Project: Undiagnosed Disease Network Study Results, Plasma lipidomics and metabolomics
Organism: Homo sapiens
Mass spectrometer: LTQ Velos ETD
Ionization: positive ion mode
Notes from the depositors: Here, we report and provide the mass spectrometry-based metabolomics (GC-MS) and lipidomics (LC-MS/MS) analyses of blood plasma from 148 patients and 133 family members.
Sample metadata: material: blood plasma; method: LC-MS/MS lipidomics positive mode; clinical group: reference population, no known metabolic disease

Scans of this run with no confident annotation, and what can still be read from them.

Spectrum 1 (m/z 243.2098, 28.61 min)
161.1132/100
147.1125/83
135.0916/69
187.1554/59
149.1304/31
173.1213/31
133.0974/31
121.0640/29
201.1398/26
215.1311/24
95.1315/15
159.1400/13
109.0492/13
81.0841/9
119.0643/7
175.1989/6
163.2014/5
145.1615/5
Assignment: The ion is C18H27+. A better scan would help confirm this. Some main peaks are unassigned, so the spectrum may be mixed.

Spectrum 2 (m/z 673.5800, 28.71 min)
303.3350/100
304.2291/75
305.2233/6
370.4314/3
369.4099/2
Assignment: Ion formula probably C45H76NaO2+. The selected precursor is its M+2 isotope peak.

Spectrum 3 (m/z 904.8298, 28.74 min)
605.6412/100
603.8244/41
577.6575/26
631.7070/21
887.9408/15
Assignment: Ion formula probably C57H110NO6+. A better scan would help confirm this.

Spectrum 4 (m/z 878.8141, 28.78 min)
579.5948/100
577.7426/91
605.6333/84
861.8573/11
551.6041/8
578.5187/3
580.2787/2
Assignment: Ion formula probably C55H108NO6+. A better scan would help confirm this.

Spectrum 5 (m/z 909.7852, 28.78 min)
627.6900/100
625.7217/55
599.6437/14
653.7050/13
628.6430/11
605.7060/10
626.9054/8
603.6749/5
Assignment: The ion is C57H106NaO6+. A better scan would help confirm this.

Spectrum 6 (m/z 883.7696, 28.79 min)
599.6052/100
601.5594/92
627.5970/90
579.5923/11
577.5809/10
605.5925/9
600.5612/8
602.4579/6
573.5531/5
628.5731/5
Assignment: The ion is C55H104NaO6+. A better scan would help confirm this.

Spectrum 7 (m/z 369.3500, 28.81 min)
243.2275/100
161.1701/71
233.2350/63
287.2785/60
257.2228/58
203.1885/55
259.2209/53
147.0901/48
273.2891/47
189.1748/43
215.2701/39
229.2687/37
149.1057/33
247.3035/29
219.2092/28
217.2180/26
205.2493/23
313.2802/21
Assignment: The ion is C27H45+. A better scan would help confirm this. Some main peaks are unassigned, so the spectrum may be mixed.

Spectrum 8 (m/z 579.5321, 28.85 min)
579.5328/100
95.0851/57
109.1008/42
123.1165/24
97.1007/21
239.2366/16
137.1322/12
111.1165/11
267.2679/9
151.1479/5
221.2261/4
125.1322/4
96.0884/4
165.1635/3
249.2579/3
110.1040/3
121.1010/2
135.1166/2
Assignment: Ion formula probably C37H71O4+.
Peak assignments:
  95.0851: C7H11+
  97.1007: C7H13+
  109.1008: C8H13+
  111.1165: C8H15+
  123.1165: C9H15+
  125.1322: C9H17+
  137.1322: C10H17+
  151.1479: C11H19+
  165.1635: C12H21+
  221.2261: C16H29+
  239.2366: C16H31O+
  249.2579: C18H33+
  267.2679: C18H35O+
  579.5328: C37H71O4+ precursor

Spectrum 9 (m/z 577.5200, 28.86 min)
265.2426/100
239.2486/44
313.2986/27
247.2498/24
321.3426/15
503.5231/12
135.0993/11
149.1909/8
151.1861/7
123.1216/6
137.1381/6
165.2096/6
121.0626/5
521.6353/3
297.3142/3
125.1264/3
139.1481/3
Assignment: The ion is C37H69O4+. A better scan would help confirm this.

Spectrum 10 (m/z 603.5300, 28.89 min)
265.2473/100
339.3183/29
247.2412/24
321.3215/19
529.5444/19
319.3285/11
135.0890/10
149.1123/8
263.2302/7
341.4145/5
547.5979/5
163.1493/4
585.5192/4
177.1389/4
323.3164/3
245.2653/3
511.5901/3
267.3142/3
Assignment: The ion is C39H71O4+. A better scan would help confirm this.

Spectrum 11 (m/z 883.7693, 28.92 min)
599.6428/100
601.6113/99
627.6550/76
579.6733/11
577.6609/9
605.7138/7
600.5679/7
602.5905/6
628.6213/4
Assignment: The ion is C55H104NaO6+. A better scan would help confirm this.

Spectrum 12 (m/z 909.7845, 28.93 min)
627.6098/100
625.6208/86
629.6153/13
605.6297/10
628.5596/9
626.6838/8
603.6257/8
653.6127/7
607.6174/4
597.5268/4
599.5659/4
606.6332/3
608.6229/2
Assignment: The ion is C57H106NaO6+. A better scan would help confirm this.

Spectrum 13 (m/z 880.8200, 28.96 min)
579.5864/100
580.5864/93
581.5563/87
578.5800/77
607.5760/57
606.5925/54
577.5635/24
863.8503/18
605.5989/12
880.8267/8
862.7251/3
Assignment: The ion is C55H108NO6+. The selected precursor is its M+2 isotope peak.

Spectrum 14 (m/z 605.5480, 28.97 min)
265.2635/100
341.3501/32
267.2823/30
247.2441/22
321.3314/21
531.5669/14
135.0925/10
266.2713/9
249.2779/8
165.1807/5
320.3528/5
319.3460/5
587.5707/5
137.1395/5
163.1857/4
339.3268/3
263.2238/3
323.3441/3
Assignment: Ion formula probably C39H73O4+.

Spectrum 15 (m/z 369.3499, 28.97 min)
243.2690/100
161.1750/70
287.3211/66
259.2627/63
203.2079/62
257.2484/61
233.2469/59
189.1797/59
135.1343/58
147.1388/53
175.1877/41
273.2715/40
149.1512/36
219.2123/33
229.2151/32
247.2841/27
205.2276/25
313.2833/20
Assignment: The ion is C27H45+. A better scan would help confirm this. Some main peaks are unassigned, so the spectrum may be mixed.

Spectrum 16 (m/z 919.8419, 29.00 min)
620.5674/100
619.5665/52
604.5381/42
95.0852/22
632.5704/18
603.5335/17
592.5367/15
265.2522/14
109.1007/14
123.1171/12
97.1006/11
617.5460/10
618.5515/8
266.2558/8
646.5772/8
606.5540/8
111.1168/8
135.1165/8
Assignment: Ion formula probably C57H111N2O6+. This ion alone may not settle the call. (p = 0.86).
Peak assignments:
  95.0852: C7H11+
  97.1006: C7H13+
  109.1007: C8H13+
  111.1168: C8H15+
  123.1171: C9H15+
  135.1165: C10H15+
  265.2522: C18H33O+
  603.5335: C39H71O4+
  617.5460: C35H73N2O6+
  619.5665: C40H75O4+
  646.5772: C41H76NO4+

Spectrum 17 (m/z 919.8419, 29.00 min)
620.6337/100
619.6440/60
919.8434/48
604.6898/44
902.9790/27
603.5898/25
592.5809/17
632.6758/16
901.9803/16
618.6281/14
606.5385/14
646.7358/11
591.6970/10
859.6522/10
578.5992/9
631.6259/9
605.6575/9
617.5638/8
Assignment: Ion formula probably C57H111N2O6+. This ion alone may not settle the call.

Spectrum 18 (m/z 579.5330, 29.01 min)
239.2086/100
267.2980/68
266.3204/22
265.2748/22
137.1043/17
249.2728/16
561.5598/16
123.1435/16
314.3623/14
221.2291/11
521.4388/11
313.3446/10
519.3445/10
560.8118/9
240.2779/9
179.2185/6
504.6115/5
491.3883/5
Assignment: The ion is C37H71O4+. A better scan would help confirm this.

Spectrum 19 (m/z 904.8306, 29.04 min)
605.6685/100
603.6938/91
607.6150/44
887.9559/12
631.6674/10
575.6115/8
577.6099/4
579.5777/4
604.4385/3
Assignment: The ion is C57H110NO6+. A better scan would help confirm this.

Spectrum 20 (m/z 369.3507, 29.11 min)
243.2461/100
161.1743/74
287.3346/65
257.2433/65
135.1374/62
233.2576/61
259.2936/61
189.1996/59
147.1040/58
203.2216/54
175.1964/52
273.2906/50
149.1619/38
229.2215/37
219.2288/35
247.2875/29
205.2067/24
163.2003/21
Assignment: The ion is C27H45+. A better scan would help confirm this. Some main peaks are unassigned, so the spectrum may be mixed.

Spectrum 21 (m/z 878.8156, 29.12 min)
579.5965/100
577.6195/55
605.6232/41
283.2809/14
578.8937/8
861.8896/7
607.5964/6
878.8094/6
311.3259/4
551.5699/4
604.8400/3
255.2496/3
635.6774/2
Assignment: The ion is C55H108NO6+. A better scan would help confirm this.

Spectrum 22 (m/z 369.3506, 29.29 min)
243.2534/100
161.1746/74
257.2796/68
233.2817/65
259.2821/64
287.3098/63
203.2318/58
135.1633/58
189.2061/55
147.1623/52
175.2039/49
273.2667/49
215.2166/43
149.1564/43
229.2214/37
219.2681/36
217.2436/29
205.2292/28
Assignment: The ion is C27H45+. A better scan would help confirm this. Some main peaks are unassigned, so the spectrum may be mixed.

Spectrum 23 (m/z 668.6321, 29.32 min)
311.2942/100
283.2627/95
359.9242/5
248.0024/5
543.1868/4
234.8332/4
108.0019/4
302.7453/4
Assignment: A weak lead: CE 18:1, C45H78O2, [M+NH4]+. A better scan would help confirm this. (p = 0.54).
Peak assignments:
  283.2627: C18H35O2+
  311.2942: C20H39O2+

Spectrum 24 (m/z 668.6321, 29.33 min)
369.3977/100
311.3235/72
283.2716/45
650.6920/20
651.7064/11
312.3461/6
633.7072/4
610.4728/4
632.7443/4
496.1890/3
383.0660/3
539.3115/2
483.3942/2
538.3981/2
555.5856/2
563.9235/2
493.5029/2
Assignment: Ion formula probably C45H82NO2+.

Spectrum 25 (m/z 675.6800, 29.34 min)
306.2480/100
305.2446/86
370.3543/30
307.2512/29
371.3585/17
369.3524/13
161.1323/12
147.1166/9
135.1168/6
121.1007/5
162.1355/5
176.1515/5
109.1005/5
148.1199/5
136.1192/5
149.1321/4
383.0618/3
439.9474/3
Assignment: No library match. No formula scored well. Low-mass fragments fit 161.1323 C12H17+, 147.1166 C11H15+, 135.1168 C10H15+, 121.1007 C9H13+.
